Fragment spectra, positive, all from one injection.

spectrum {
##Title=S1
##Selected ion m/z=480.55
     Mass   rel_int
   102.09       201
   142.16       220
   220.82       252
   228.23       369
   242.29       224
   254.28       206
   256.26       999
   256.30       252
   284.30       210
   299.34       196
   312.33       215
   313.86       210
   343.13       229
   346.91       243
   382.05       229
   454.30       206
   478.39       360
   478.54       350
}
Ion formula probably C33H70N+. This scan alone may not settle the call. Eluted at 11.8 min.

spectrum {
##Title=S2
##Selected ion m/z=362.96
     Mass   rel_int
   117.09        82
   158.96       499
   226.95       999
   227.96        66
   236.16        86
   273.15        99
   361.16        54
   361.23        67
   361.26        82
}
Reads as inorganic or metal-containing ion. Eluted at 12.0 min.

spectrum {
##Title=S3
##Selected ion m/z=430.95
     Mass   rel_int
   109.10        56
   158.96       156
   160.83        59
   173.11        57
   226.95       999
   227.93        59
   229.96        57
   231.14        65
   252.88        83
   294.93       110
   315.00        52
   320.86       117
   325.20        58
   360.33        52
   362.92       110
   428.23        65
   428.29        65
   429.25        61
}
Reads as inorganic or metal-containing ion. This scan alone may not settle the call. Eluted at 10.2 min.

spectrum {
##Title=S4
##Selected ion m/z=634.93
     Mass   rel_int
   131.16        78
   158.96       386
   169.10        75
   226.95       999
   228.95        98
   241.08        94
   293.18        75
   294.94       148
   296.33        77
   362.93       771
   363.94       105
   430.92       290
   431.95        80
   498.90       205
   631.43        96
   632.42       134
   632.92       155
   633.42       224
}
Reads as inorganic or metal-containing ion. This scan alone may not settle the call. Eluted at 11.9 min.

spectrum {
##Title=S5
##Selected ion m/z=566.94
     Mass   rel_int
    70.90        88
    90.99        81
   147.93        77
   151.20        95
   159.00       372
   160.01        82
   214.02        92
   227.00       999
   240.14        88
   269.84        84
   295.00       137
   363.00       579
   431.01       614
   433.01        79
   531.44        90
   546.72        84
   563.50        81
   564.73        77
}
Reads as inorganic or metal-containing ion. This scan alone may not settle the call. Eluted at 10.7 min.

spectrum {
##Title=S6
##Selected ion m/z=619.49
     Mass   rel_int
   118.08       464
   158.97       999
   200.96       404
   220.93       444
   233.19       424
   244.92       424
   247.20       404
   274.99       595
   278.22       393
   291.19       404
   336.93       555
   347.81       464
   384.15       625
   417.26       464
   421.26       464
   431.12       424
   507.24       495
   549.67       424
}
Ion formula probably C36H68NaO6+. This scan alone may not settle the call. Eluted at 6.9 min.

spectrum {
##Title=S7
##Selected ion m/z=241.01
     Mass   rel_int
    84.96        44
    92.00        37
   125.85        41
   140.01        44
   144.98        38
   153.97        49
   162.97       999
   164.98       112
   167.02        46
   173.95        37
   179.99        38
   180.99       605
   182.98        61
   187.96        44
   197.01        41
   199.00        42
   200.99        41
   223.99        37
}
Reads as inorganic or metal-containing ion. This scan alone may not settle the call. Eluted at 1.1 min.

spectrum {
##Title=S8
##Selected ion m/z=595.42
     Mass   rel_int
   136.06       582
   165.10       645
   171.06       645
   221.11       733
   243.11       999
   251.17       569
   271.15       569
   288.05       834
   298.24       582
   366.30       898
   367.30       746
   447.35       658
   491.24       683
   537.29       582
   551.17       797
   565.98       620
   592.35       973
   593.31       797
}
Ion formula probably C32H60NaO8+. This scan alone may not settle the call. Eluted at 6.7 min.

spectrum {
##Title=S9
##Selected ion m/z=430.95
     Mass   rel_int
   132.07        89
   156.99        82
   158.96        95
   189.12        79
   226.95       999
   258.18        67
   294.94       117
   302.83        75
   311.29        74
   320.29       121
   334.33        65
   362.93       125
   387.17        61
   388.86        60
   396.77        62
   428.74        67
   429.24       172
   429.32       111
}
Reads as inorganic or metal-containing ion. This scan alone may not settle the call. Eluted at 9.8 min.

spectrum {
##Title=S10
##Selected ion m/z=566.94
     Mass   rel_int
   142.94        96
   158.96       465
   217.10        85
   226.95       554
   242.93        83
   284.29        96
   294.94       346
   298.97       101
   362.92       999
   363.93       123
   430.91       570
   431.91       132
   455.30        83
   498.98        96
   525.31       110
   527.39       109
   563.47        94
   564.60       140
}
Reads as inorganic or metal-containing ion. This scan alone may not settle the call. Eluted at 11.2 min.

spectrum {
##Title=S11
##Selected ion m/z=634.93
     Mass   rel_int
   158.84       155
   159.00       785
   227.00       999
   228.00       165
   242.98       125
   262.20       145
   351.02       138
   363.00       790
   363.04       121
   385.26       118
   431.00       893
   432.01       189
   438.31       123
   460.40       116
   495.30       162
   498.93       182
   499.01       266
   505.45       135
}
Reads as inorganic or metal-containing ion. This scan alone may not settle the call. Eluted at 10.9 min.

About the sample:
Organism: Cyanobacteria
Instrument: maXis
Preparation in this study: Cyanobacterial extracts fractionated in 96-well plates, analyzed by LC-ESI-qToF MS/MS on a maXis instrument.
Run details: method: LC-ESI-qToF MS/MS, maXis
Dataset: Cyanobacteria
